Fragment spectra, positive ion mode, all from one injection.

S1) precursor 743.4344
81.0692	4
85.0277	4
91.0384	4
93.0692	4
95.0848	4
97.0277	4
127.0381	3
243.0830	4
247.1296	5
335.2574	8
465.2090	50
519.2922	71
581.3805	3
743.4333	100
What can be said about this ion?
Candidate ion formulas, none certain: C40H64NaO11+, score 0.30. Small ions: 95.0848 C7H11+, 93.0692 C7H9+, 91.0384 C3H7O3+, 85.0277 C4H5O2+, 81.0692 C6H9+.

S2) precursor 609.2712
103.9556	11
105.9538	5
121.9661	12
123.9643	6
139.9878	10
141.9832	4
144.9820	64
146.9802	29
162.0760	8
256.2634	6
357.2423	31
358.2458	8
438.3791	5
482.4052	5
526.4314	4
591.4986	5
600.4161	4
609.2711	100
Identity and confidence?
Small ions: 162.0760 C6H12NO4+.

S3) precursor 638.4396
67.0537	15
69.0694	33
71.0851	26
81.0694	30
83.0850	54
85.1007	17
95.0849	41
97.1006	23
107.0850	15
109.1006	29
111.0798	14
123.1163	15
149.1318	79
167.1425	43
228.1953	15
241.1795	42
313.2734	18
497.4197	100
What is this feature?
A weak lead: PE 27:0;O, C32H64NO9P, [M+H]+.
Peak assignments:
- 67.0537 C5H7+
- 69.0694 C5H9+
- 71.0851 C5H11+
- 81.0694 C6H9+
- 83.0850 C6H11+
- 85.1007 C6H13+
- 95.0849 C7H11+
- 97.1006 C7H13+
- 107.0850 C8H11+
- 109.1006 C8H13+
- 111.0798 C7H11O+
- 123.1163 C9H15+
- 149.1318 C11H17+
- 167.1425 C11H19O+
- 228.1953 C13H26NO2+
- 241.1795 C14H25O3+
- 313.2734 C19H37O3+
- 497.4197 C30H57O5+
